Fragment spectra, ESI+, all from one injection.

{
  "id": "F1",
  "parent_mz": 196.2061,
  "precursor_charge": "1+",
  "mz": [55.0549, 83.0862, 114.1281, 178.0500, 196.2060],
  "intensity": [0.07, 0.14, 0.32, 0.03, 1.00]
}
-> [M+H]+ of C13H25N; best candidate, uncertain: N,N-Dicyclohexylmethylamine, CN(C1CCCCC1)C1CCCCC1. Class: Organonitrogen compounds. Observed at 3.5 min.
Candidates for C13H25N [M+H]+, with the chance of each: N,N-Dicyclohexylmethylamine, CN(C1CCCCC1)C1CCCCC1 0.60; N-hept-6-enylcyclohexanamine, C=CCCCCCNC1CCCCC1 0.07; something else 0.33
Fragment ions: 55.0549 C4H7+ (loss of C9H19N); 83.0862 C6H11+ (loss of C7H15N); 114.1281 C7H16N+ (loss of C6H10); 196.2060 C13H26N+ precursor

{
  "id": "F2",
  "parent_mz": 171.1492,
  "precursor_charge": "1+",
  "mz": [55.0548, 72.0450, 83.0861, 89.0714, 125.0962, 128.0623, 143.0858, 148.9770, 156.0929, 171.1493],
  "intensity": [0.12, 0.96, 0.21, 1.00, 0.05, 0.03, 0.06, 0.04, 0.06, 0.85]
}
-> C9H19N2O+; most likely C9H18N2O as [M+H]+. No structure assigned. Observed at 3.5 min.
Candidates for C9H18N2O [M+H]+, with the chance of each: 3-Cyclohexyl-1,1-dimethylurea, CN(C)C(=O)NC1CCCCC1 0.24; something else 0.76
Fragment ions: 55.0548 C4H7+ (loss of C5H12N2O); 72.0450 C3H6NO+ (loss of C6H13N); 83.0861 C6H11+ (loss of C3H8N2O); 89.0714 C3H9N2O+ (loss of C6H10); 125.0962 C8H13O+ (loss of CH6N2); 171.1493 C9H19N2O+ precursor

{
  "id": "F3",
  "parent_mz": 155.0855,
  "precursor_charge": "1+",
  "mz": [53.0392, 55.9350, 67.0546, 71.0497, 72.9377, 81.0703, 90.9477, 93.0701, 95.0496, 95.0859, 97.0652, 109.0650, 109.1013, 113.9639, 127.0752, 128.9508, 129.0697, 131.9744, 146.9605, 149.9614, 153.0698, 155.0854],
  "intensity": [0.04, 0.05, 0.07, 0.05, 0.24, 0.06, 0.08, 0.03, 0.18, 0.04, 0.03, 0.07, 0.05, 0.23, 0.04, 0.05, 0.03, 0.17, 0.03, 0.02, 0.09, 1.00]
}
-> By mass alone: 129.0697 C10H9+. No confident formula. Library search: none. Observed at 3.6 min.

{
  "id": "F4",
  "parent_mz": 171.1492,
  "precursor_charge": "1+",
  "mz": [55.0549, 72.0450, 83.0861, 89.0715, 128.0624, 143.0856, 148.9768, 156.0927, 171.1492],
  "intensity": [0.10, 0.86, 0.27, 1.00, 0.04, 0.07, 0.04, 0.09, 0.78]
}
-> C9H19N2O+; most likely C9H18N2O as [M+H]+. No structure assigned. Observed at 3.7 min.
Candidates for C9H18N2O [M+H]+, with the chance of each: 3-Cyclohexyl-1,1-dimethylurea, CN(C)C(=O)NC1CCCCC1 0.24; something else 0.76
Fragment ions: 55.0549 C4H7+ (loss of C5H12N2O); 72.0450 C3H6NO+ (loss of C6H13N); 83.0861 C6H11+ (loss of C3H8N2O); 89.0715 C3H9N2O+ (loss of C6H10); 171.1492 C9H19N2O+ precursor

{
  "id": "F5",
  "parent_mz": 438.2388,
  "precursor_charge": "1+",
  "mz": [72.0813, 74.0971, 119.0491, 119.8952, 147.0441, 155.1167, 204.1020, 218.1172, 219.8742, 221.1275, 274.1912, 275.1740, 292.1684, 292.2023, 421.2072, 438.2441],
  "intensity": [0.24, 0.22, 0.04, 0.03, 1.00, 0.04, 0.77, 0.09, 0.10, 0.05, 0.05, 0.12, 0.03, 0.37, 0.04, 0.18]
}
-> [M+H]+ of C25H31N3O4; best candidate, uncertain: Dicoumaroyl Spermidine, O=C(C=Cc1ccc(O)cc1)NCCCCNCCCNC(=O)C=Cc1ccc(O)cc1. Observed at 3.7 min.
Candidates for C25H31N3O4 [M+H]+, with the chance of each: Dicoumaroyl Spermidine, O=C(C=Cc1ccc(O)cc1)NCCCCNCCCNC(=O)C=Cc1ccc(O)cc1 0.52; O=C1CC(c2ccc(O)cc2)NCCCN(C(=O)C=Cc2ccc(O)cc2)CCCCN1 0.09; O=C1CC(c2ccc(O)cc2)NCCCCN(C(=O)C=Cc2ccc(O)cc2)CCCN1 (in silico) 0.03; something else 0.36
Fragment ions: 72.0813 C4H10N+; 74.0971 C4H12N+; 119.0491 C8H7O+; 147.0441 C9H7O2+; 204.1020 C12H14NO2+; 218.1172 C13H16NO2+; 274.1912 C16H24N3O+ (loss of C9H8O3); 292.2023 C16H26N3O2+ (loss of C9H6O2); 438.2441 C25H32N3O4+ precursor

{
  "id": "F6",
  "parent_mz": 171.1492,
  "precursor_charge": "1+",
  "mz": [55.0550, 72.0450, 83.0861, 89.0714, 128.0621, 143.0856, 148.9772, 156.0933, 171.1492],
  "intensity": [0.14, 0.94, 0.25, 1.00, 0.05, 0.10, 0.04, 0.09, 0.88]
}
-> C9H19N2O+; most likely C9H18N2O as [M+H]+. No structure assigned. Observed at 3.8 min.
Candidates for C9H18N2O [M+H]+, with the chance of each: 3-Cyclohexyl-1,1-dimethylurea, CN(C)C(=O)NC1CCCCC1 0.24; something else 0.76
Fragment ions: 55.0550 C4H7+ (loss of C5H12N2O); 72.0450 C3H6NO+ (loss of C6H13N); 83.0861 C6H11+ (loss of C3H8N2O); 89.0714 C3H9N2O+ (loss of C6H10); 171.1492 C9H19N2O+ precursor

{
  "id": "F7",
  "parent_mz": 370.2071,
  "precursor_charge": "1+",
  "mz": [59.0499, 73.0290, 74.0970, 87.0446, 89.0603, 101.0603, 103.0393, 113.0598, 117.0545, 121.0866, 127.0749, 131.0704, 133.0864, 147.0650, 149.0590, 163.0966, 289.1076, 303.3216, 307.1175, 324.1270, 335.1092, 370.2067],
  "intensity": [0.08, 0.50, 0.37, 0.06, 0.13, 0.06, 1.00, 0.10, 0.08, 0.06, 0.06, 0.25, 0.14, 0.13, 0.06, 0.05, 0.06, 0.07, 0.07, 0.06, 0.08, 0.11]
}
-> Best ion formula, uncertain: C15H32NO9+. This spectrum alone may not be enough to confirm it. Observed at 3.8 min.
Candidates for C15H31NO9 [M+H]+, with the chance of each: NC(=O)OCCOCCOCCOCCOCCOCCOCCO (in silico) 0.11; something else 0.89
Fragment ions: 59.0499 C3H7O+; 73.0290 C3H5O2+; 74.0970 C4H12N+; 87.0446 C4H7O2+; 89.0603 C4H9O2+; 101.0603 C5H9O2+; 103.0393 C4H7O3+; 113.0598 C6H9O2+; 117.0545 C5H9O3+; 121.0866 C5H13O3+; 127.0749 C7H11O2+; 131.0704 C6H11O3+; 133.0864 C6H13O3+; 147.0650 C6H11O4+; 149.0590 C9H9O2+; 163.0966 C7H15O4+; 370.2067 C15H32NO9+ precursor

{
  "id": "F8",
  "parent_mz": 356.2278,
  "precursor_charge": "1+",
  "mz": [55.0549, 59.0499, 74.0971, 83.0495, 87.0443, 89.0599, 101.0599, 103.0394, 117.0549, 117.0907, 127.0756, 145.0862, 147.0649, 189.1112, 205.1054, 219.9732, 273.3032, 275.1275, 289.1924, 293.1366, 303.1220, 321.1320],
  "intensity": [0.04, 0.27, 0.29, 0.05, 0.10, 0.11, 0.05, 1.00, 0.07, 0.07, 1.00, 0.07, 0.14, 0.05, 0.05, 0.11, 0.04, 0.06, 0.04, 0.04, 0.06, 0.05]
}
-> Best ion formula, uncertain: C15H34NO8+. Observed at 3.9 min.
Fragment ions: 55.0549 C4H7+; 59.0499 C3H7O+; 83.0495 C5H7O+; 87.0443 C4H7O2+; 89.0599 C4H9O2+; 101.0599 C5H9O2+; 103.0394 C4H7O3+; 117.0549 C5H9O3+; 117.0907 C6H13O2+; 127.0756 C7H11O2+; 145.0862 C7H13O3+; 147.0649 C6H11O4+

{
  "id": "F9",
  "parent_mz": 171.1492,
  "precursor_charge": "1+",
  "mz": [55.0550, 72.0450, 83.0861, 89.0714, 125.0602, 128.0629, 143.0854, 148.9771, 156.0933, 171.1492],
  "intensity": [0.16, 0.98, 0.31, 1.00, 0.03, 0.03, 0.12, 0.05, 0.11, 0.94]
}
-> C9H19N2O+; most likely C9H18N2O as [M+H]+. No structure assigned. Observed at 3.9 min.
Candidates for C9H18N2O [M+H]+, with the chance of each: 3-Cyclohexyl-1,1-dimethylurea, CN(C)C(=O)NC1CCCCC1 0.23; something else 0.77
Fragment ions: 55.0550 C4H7+ (loss of C5H12N2O); 72.0450 C3H6NO+ (loss of C6H13N); 83.0861 C6H11+ (loss of C3H8N2O); 89.0714 C3H9N2O+ (loss of C6H10); 171.1492 C9H19N2O+ precursor

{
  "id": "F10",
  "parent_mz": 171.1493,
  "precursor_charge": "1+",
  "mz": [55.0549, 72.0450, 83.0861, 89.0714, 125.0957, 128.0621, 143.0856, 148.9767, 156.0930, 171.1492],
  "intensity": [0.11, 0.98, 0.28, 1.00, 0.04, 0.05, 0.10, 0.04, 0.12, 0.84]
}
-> C9H19N2O+; most likely C9H18N2O as [M+H]+. No structure assigned. Observed at 4.0 min.
Candidates for C9H18N2O [M+H]+, with the chance of each: 3-Cyclohexyl-1,1-dimethylurea, CN(C)C(=O)NC1CCCCC1 0.23; something else 0.77
Fragment ions: 55.0549 C4H7+ (loss of C5H12N2O); 72.0450 C3H6NO+ (loss of C6H13N); 83.0861 C6H11+ (loss of C3H8N2O); 89.0714 C3H9N2O+ (loss of C6H10); 171.1492 C9H19N2O+ precursor

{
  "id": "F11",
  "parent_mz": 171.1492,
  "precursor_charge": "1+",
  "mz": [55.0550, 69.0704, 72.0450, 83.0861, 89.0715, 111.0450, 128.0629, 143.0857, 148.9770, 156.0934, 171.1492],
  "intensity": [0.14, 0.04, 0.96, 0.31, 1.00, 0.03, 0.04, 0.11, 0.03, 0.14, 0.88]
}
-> C9H19N2O+; most likely C9H18N2O as [M+H]+. No structure assigned. Observed at 4.1 min.
Candidates for C9H18N2O [M+H]+, with the chance of each: 3-Cyclohexyl-1,1-dimethylurea, CN(C)C(=O)NC1CCCCC1 0.23; something else 0.77
Fragment ions: 55.0550 C4H7+ (loss of C5H12N2O); 72.0450 C3H6NO+ (loss of C6H13N); 83.0861 C6H11+ (loss of C3H8N2O); 89.0715 C3H9N2O+ (loss of C6H10); 171.1492 C9H19N2O+ precursor

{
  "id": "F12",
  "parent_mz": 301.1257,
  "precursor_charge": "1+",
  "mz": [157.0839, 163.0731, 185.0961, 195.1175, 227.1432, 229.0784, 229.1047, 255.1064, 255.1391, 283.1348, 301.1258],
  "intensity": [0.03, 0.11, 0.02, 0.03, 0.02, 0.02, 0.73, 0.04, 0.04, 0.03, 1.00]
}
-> Best ion formula, uncertain: C12H22NaO7+. Observed at 4.1 min.
Fragment ions: 157.0839 C6H14NaO3+ (loss of C6H8O4); 163.0731 C8H12NaO2+ (loss of C4H10O5); 229.1047 C9H18NaO5+ (loss of C3H4O2); 301.1258 C12H22NaO7+ precursor

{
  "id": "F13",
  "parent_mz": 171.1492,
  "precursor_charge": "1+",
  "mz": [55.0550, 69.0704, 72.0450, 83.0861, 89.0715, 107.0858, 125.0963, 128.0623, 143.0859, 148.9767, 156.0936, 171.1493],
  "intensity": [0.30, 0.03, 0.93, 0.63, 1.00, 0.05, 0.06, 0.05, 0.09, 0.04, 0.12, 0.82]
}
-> C9H19N2O+; most likely C9H18N2O as [M+H]+. No structure assigned. Observed at 4.2 min.
Candidates for C9H18N2O [M+H]+, with the chance of each: 3-Cyclohexyl-1,1-dimethylurea, CN(C)C(=O)NC1CCCCC1 0.23; something else 0.77
Fragment ions: 55.0550 C4H7+ (loss of C5H12N2O); 72.0450 C3H6NO+ (loss of C6H13N); 83.0861 C6H11+ (loss of C3H8N2O); 89.0715 C3H9N2O+ (loss of C6H10); 107.0858 C8H11+ (loss of CH8N2O); 125.0963 C8H13O+ (loss of CH6N2); 171.1493 C9H19N2O+ precursor

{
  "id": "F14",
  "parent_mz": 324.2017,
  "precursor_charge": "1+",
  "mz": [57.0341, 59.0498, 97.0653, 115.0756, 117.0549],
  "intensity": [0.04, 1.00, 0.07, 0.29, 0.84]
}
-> C14H30NO7+; most likely C14H26O7 as [M+NH4]+. No structure assigned. Observed at 4.2 min.
Fragment ions: 59.0498 C3H7O+; 97.0653 C6H9O+; 115.0756 C6H11O2+; 117.0549 C5H9O3+

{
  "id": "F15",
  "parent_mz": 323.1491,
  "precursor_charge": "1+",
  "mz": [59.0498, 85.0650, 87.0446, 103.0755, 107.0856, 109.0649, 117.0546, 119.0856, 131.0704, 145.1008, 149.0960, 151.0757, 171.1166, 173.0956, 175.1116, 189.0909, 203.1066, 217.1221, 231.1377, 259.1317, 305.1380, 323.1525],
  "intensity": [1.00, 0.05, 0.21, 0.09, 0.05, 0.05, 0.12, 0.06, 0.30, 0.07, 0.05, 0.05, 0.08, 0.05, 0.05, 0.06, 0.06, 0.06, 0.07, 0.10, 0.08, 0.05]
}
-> C17H23O6+; most likely C17H22O6 as [M+H]+. No structure assigned. Observed at 4.4 min.
Fragment ions: 59.0498 C3H7O+; 85.0650 C5H9O+; 87.0446 C4H7O2+; 103.0755 C5H11O2+; 107.0856 C8H11+; 109.0649 C7H9O+; 117.0546 C5H9O3+; 119.0856 C9H11+; 131.0704 C6H11O3+ (loss of C11H12O3); 145.1008 C11H13+ (loss of C6H10O6); 149.0960 C10H13O+ (loss of C7H10O5); 151.0757 C9H11O2+ (loss of C8H12O4); 171.1166 C13H15+ (loss of C4H8O6); 173.0956 C12H13O+ (loss of C5H10O5); 175.1116 C12H15O+ (loss of C5H8O5); 189.0909 C12H13O2+ (loss of C5H10O4); 203.1066 C13H15O2+ (loss of C4H8O4); 217.1221 C14H17O2+ (loss of C3H6O4); 231.1377 C15H19O2+ (loss of C2H4O4); 305.1380 C17H21O5+ (loss of H2O); 323.1525 C17H23O6+ precursor

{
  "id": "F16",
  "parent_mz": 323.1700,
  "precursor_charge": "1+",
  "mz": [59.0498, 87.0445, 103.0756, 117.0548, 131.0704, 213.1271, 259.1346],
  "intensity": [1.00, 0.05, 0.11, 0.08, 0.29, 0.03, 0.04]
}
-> C14H27O8+; most likely C14H26O8 as [M+H]+. No structure assigned. Observed at 4.4 min.
Fragment ions: 59.0498 C3H7O+; 87.0445 C4H7O2+; 103.0756 C5H11O2+; 117.0548 C5H9O3+; 131.0704 C6H11O3+ (loss of C8H16O5)

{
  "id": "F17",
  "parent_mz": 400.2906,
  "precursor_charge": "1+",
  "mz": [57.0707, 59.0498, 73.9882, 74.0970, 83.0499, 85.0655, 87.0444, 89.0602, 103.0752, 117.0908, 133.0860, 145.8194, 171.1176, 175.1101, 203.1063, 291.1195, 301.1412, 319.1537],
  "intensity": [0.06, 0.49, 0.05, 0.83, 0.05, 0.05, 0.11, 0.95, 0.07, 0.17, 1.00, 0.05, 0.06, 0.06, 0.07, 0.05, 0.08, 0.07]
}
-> Best ion formula, uncertain: C18H42NO8+. Observed at 4.5 min.
Fragment ions: 57.0707 C4H9+; 59.0498 C3H7O+; 83.0499 C5H7O+; 85.0655 C5H9O+; 87.0444 C4H7O2+; 89.0602 C4H9O2+; 103.0752 C5H11O2+; 117.0908 C6H13O2+; 133.0860 C6H13O3+; 171.1176 C13H15+; 203.1063 C13H15O2+ (loss of C5H27NO6)

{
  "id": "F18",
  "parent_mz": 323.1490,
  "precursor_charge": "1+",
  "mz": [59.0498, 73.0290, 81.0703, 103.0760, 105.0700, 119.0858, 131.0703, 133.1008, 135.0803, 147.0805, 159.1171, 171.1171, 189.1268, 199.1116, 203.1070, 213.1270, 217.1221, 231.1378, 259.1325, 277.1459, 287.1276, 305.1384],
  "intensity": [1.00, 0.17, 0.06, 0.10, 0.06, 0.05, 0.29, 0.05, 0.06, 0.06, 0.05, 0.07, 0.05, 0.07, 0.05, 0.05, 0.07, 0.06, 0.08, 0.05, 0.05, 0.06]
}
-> C17H23O6+; most likely C17H22O6 as [M+H]+. No structure assigned. Observed at 4.5 min.
Fragment ions: 59.0498 C3H7O+; 73.0290 C3H5O2+; 81.0703 C6H9+; 103.0760 C5H11O2+; 105.0700 C8H9+; 119.0858 C9H11+; 131.0703 C6H11O3+ (loss of C11H12O3); 133.1008 C10H13+ (loss of C7H10O6); 135.0803 C9H11O+ (loss of C8H12O5); 147.0805 C10H11O+ (loss of C7H12O5); 159.1171 C12H15+ (loss of C5H8O6); 171.1171 C13H15+ (loss of C4H8O6); 189.1268 C13H17O+ (loss of C4H6O5); 199.1116 C14H15O+ (loss of C3H8O5); 203.1070 C13H15O2+ (loss of C4H8O4); 213.1270 C15H17O+ (loss of C2H6O5); 217.1221 C14H17O2+ (loss of C3H6O4); 231.1378 C15H19O2+ (loss of C2H4O4); 259.1325 C16H19O3+ (loss of CH2O2 + H2O); 287.1276 C17H19O4+ (loss of 2 H2O); 305.1384 C17H21O5+ (loss of H2O)

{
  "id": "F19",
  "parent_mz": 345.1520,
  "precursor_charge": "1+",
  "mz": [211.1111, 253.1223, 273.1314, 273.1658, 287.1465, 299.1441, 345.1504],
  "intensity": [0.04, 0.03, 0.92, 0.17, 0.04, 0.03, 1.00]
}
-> C14H26NaO8+; most likely C14H26O8 as [M+Na]+. No structure assigned. Observed at 4.6 min.
Candidates for C14H26O8 [M+Na]+, with the chance of each: C=COCCOCCOCCOCCOCCOCC(=O)O 0.08; O=CCCOCCOCCOCCOCCOCCC(=O)O 0.08; something else 0.84
Fragment ions: 273.1314 C11H22NaO6+ (loss of C3H4O2); 287.1465 C12H24NaO6+ (loss of C2H2O2); 345.1504 C14H26NaO8+ precursor

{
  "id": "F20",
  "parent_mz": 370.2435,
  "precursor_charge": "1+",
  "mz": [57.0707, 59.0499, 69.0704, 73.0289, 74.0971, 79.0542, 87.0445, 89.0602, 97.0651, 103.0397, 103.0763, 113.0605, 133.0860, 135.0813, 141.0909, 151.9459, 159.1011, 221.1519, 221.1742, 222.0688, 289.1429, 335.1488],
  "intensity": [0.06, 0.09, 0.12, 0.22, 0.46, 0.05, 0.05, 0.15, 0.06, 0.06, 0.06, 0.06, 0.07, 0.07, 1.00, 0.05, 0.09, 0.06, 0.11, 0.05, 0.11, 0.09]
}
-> The ion is C16H36NO8+. Class: Carboxylic acids and derivatives. This scan alone may not settle the call. Observed at 4.7 min.
Fragment ions: 57.0707 C4H9+; 59.0499 C3H7O+; 69.0704 C5H9+; 73.0289 C3H5O2+; 79.0542 C6H7+; 87.0445 C4H7O2+; 89.0602 C4H9O2+; 97.0651 C6H9O+; 103.0397 C4H7O3+; 103.0763 C5H11O2+; 113.0605 C6H9O2+; 133.0860 C6H13O3+; 135.0813 C9H11O+; 141.0909 C8H13O2+; 159.1011 C8H15O3+; 221.1742 C11H25O4+ (loss of C5H11NO4)

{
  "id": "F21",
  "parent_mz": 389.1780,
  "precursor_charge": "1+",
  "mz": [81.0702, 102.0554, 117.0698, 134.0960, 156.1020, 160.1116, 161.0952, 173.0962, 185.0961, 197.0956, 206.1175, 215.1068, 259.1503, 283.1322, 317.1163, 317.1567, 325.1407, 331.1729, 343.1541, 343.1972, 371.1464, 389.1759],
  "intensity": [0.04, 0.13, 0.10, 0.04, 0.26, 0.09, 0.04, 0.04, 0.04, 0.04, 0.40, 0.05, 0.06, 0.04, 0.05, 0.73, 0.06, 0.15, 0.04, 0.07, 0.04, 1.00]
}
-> By mass alone: 156.1020 C8H14NO2+, 117.0698 C9H9+, 102.0554 C4H8NO2+, 81.0702 C6H9+. No confident formula. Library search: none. Observed at 4.7 min.

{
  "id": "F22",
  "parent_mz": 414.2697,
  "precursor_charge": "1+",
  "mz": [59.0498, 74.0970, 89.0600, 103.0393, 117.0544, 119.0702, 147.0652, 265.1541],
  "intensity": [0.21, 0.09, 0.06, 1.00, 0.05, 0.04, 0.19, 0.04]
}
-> [M+NH4]+ of C18H36O9; best candidate, uncertain: CC(C)(C)OC(=O)COCCOCCOCCOCCOCCOCCO. Class: Carboxylic acids and derivatives. Observed at 4.7 min.
Candidates for C18H36O9 [M+NH4]+, with the chance of each: CC(C)(C)OC(=O)COCCOCCOCCOCCOCCOCCO 0.52; CCCCOC(=O)COCCOCCOCCOCCOCCOCCO 0.06; something else 0.42
Fragment ions: 59.0498 C3H7O+; 89.0600 C4H9O2+; 103.0393 C4H7O3+; 117.0544 C5H9O3+; 119.0702 C5H11O3+; 147.0652 C6H11O4+

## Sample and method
Source given for the study: environmental samples
Acquired on: Q Exactive HF
Study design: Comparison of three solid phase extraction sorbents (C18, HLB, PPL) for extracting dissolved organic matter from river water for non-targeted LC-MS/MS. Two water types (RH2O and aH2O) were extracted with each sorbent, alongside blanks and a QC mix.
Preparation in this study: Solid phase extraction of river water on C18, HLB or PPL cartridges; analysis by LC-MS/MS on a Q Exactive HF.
Sample metadata: extract: C18 solid phase extraction; material: river water dissolved organic matter
Dataset: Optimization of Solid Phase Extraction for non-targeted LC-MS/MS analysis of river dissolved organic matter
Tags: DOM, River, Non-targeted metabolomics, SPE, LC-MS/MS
